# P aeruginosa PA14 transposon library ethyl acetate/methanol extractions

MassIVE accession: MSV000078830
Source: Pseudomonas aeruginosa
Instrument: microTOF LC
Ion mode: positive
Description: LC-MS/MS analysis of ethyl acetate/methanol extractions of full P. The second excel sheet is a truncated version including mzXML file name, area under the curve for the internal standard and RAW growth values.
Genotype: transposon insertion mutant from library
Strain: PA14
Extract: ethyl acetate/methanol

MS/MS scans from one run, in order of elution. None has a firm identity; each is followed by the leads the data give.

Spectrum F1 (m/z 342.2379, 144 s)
++++, over 70%:
229.1527 [C11H21N2O3+]
++, 10 to 30%:
183.1441, 230.1563
+, up to 10%:
85.0649, 86.0852, 129.0928 [C7H13O2+], 130.0475, 132.0941, 140.0726, 151.1239 [C9H15N2+], 161.0216, 167.1455, 184.1459, 189.0753, 191.1162, 207.0486, 211.1411, 225.0911, 231.1536, 248.0257, 278.1199, 279.1519
Identity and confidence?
Ion formula probably C17H32N3O4+.
Structure candidates for C17H31N3O4 [M+H]+, most likely first: diprotin A, CCC(C)C(N)C(=O)N1CCCC1C(=O)NC(C(=O)O)C(C)CC: 42% | CCC(C)C(N)C(=O)N1CCC(C(=O)NC(C(=O)O)C(C)C)CC1: 3% | not listed: 55%

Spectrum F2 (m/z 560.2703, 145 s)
++++, over 70%:
245.1124 [C10H17N2O5+]
++, 10 to 30%:
141.0963, 169.0919
+, up to 10%:
70.0474, 120.0748, 130.0642, 170.0935, 217.1265, 227.1026, 229.1496, 246.1145, 247.1136, 263.1378, 298.1536, 316.1604 [C12H22N5O5+], 360.1871 [C14H26N5O6+], 379.1963, 392.1842
What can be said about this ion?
[M+H]+ of C27H37N5O8; a weak lead is CC(N)C(=O)N1CCCC1C(=O)NC(Cc1ccccc1)C(=O)N1CCCC1C(=O)NC(CCC(=O)O)C(=O)O or something close to it. This scan alone may not settle the call.
Structure candidates for C27H37N5O8 [M+H]+, most likely first: CC(N)C(=O)N1CCCC1C(=O)NC(Cc1ccccc1)C(=O)N1CCCC1C(=O)NC(CCC(=O)O)C(=O)O: 62% | not listed: 38%

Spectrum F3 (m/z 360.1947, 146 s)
++++, over 70%:
229.1504
++, 10 to 30%:
70.0478, 86.0852, 120.0735, 217.1352, 230.1550, 245.1231, 247.1223
+, up to 10%:
104.0479 [C7H6N+], 116.0614, 170.1089, 183.1390 [C11H19O2+], 194.1045, 197.0732, 201.1162, 212.0870, 213.1126 [C11H17O4+], 234.1120 [C13H16NO3+], 237.1102 [C13H17O4+], 264.1199, 289.0901, 314.7015
Identity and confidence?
Ion formula probably C16H30N3O4S+. This scan alone may not settle the call.
Structure candidates for C16H29N3O4S [M+H]+, most likely first: Met-Pro-Ile, CCC(C)C(NC(=O)C1CCCN1C(=O)C(N)CCSC)C(=O)O: 25% | Met-Pro-Leu, CSCCC(N)C(=O)N1CCCC1C(=O)NC(CC(C)C)C(=O)O: 5% | not listed: 70%

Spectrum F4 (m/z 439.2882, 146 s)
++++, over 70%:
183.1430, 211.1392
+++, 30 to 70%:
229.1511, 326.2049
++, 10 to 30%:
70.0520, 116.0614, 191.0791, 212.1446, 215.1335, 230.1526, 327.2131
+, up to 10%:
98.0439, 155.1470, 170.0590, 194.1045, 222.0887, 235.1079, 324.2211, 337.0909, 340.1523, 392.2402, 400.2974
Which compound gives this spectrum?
Ion formula probably C22H39N4O5+. This scan alone may not settle the call.

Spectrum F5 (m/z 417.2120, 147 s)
++++, over 70%:
155.0765
+++, 30 to 70%:
127.0770 [C7H11O2+]
++, 10 to 30%:
116.0625, 120.0723, 217.1286 [C8H17N4O3+], 229.1548 [C11H21N2O3+]
+, up to 10%:
70.0474, 128.0882, 130.0363, 141.1008, 156.0841, 218.1455, 228.1045, 244.1658, 245.1333 [C19H17+], 246.1325 [C11H20NO5+], 257.1361 [C13H21O5+], 263.1393 [C14H19N2O3+], 274.1574, 275.1550 [C19H19N2+], 284.1344, 302.1483 [C16H20N3O3+]
What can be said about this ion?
Likely formula C21H28N4O5 ([M+H]+, ion C21H29N4O5+). This scan alone may not settle the call.
Structure candidates for C21H28N4O5 [M+H]+, most likely first: NC(Cc1ccccc1)C(=O)N1CCCC1C(=O)NCC(=O)N1CCCC1C(=O)O: 8% | O=C(CNC(=O)C1CCCN1)NC(Cc1ccccc1)C(=O)N1CCCC1C(=O)O (in silico): 4% | NCC(=O)N1CCCC1C(=O)NC(Cc1ccccc1)C(=O)N1CCCC1C(=O)O (in silico): 3% | not listed: 85%

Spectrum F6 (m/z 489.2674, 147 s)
++++, over 70%:
183.1458, 211.1412 [C6H19N4O4+], 233.1262, 261.1241 [C14H17N2O3+]
+++, 30 to 70%:
279.1306
++, 10 to 30%:
70.0474, 116.0606, 136.0706 [C3H10N3O3+], 212.1432, 234.1279, 245.1287 [C14H17N2O2+], 263.1390 [C14H19N2O3+], 374.2040 [C20H28N3O4+], 376.1833 [C19H26N3O5+]
+, up to 10%:
126.0426, 154.0675, 181.0977 [C9H13N2O2+], 215.1432 [C15H19O+], 217.1325 [C13H17N2O+], 262.1257, 280.1351, 489.2657 [C25H37N4O6+ precursor]
Identity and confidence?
[M+H]+ of C25H36N4O6; a weak lead is CC(C)CC(N)C(=O)N1CCCC1C(=O)NC(Cc1ccc(O)cc1)C(=O)N1CCCC1C(=O)O or something close to it. Class: Polypeptides.
Structure candidates for C25H36N4O6 [M+H]+, most likely first: CC(C)CC(N)C(=O)N1CCCC1C(=O)NC(Cc1ccc(O)cc1)C(=O)N1CCCC1C(=O)O: 34% | CCC(C)C(N)C(=O)N1CCCC1C(=O)NC(Cc1ccc(O)cc1)C(=O)N1CCCC1C(=O)O (in silico): 6% | not listed: 60%

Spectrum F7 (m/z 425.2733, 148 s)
++++, over 70%:
169.1295, 183.1445, 211.1416
+++, 30 to 70%:
197.1264
++, 10 to 30%:
70.0475, 212.1418, 215.1384 [C10H19N2O3+]
+, up to 10%:
86.0854, 98.0469, 116.0570, 175.0836 [C5H11N4O3+], 177.0544 [C10H9O3+], 184.1499, 198.1306, 209.0995, 213.1599 [C11H21N2O2+], 282.2112, 310.2188, 311.2177, 312.1945, 317.1039, 328.2328
What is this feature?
Likely formula C21H36N4O5 ([M+H]+, ion C21H37N4O5+). This scan alone may not settle the call.
Structure candidates for C21H36N4O5 [M+H]+, most likely first: CC(C)CC(N)C(=O)N1CCCC1C(=O)NC(C(=O)N1CCCC1C(=O)O)C(C)C (in silico): 10% | CCC(C)C(N)C(=O)N1CCCC1C(=O)NC(C(=O)N1CCCC1C(=O)O)C(C)C (in silico): 3% | not listed: 87%

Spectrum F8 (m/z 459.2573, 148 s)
++++, over 70%:
263.1390 [C14H19N2O3+], 360.1898 [C19H26N3O4+ (loss of C5H9NO)]
++, 10 to 30%:
70.0506, 126.0474, 169.1312, 197.1232 [C5H17N4O4+], 213.1181 [C5H17N4O5+], 227.1236, 245.1314 [C19H17+], 361.1978 [C21H29O5+ (loss of C3H6N4)]
+, up to 10%:
98.0771, 123.1088, 129.0930, 134.0652, 173.8543, 198.1287, 229.1583 [C16H21O+], 247.1088, 252.1187, 264.1500 [C17H18N3+], 274.0745, 311.1052
Which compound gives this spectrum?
Ion formula probably C24H35N4O5+. This scan alone may not settle the call.
Structure candidates for C24H34N4O5 [M+H]+, most likely first: CC(C)C(N)C(=O)N1CCCC1C(=O)N1CCCC1C(=O)NC(Cc1ccccc1)C(=O)O (in silico): 7% | CC(C)C(NC(=O)C1CCCN1)C(=O)N1CCCC1C(=O)NC(Cc1ccccc1)C(=O)O (in silico): 3% | not listed: 90%

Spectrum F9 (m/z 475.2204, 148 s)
++++, over 70%:
229.1534 [C11H21N2O3+]
++, 10 to 30%:
171.0703 [C6H11N4S+], 219.0780, 230.1526
+, up to 10%:
110.0631, 153.0581 [C5H13O3S+], 167.0716, 169.1260, 178.1333 [C10H16N3+], 202.0622, 212.1020 [C9H14N3O3+], 213.0818, 230.0676, 284.1052 [C12H18N3O3S+], 285.1053 [C12H17N2O6+], 302.1981 [C15H28NO5+], 320.1760, 344.1327 [C19H22NO3S+], 366.1662, 384.1657, 409.2105, 472.2726
Best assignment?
Likely formula C20H34N4O7S ([M+H]+, ion C20H35N4O7S+). This scan alone may not settle the call.

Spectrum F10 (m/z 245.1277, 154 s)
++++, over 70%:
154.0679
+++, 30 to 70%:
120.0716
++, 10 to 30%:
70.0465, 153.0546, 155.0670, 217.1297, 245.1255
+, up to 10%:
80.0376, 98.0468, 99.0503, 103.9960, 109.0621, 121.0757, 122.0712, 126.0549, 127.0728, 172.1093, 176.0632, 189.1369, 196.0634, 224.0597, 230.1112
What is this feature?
The ion is C14H17N2O2+. This scan alone may not settle the call. Much of the strong signal is not assigned to this ion.

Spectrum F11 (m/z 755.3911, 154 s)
++++, over 70%:
212.0988, 229.1532, 440.2506
++, 10 to 30%:
167.0751, 184.1037, 213.1036, 230.1550, 264.1310 [C8H18N5O5+], 316.1504, 343.1935, 441.2575
+, up to 10%:
175.0655, 211.1400, 226.1189 [C10H16N3O3+], 288.1549, 309.1502, 325.1894, 326.1728, 355.1591, 413.2082, 527.2441, 528.2515
What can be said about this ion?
Likely formula C33H54N8O12 ([M+H]+, ion C33H55N8O12+).

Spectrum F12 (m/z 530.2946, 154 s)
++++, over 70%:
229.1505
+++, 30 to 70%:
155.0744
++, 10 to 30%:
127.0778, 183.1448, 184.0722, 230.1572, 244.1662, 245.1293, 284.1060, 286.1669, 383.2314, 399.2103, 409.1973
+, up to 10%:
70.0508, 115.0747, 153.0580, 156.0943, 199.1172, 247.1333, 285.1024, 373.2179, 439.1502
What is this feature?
Ion formula probably C27H40N5O6+. This scan alone may not settle the call. Much of the strong signal is not assigned to this ion.

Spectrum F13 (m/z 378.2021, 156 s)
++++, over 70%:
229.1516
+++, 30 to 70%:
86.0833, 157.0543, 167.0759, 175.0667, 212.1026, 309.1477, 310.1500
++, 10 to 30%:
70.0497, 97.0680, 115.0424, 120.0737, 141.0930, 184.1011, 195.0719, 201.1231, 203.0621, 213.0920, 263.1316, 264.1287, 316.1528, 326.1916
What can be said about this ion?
Ion formula probably C19H28N3O5+. This scan alone may not settle the call.

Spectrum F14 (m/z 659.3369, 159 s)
++++, over 70%:
344.1816
+++, 30 to 70%:
169.0910, 227.1052
++, 10 to 30%:
70.0465, 179.7961, 183.1399 [C11H19O2+], 199.1032 [C4H15N4O5+], 217.1275 [C8H17N4O3+], 229.1197, 245.1263, 298.1625, 326.1989, 344.0159, 374.1741, 491.2586, 492.2472, 542.2658 [C27H36N5O7+]
+, up to 10%:
226.1689, 256.1425, 345.1818, 458.2001 [C22H28N5O6+], 487.4555
Annotation?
Likely formula C32H46N6O9 ([M+H]+, ion C32H47N6O9+). This scan alone may not settle the call.
Structure candidates for C32H46N6O9 [M+H]+, most likely first: CC(N)C(=O)N1CCCC1C(=O)NC(Cc1ccccc1)C(=O)N1CCCC1C(=O)NC(CCC(=O)O)C(=O)NC(C(=O)O)C(C)C (in silico): 16% | not listed: 84%

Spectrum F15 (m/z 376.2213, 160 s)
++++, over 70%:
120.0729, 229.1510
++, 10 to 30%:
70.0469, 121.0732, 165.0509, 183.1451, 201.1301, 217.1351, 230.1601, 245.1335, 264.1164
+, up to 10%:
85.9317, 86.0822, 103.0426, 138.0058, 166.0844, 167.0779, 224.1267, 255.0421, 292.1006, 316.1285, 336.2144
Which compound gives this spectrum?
Ion formula probably C20H30N3O4+. This scan alone may not settle the call. Much of the strong signal is not assigned to this ion.
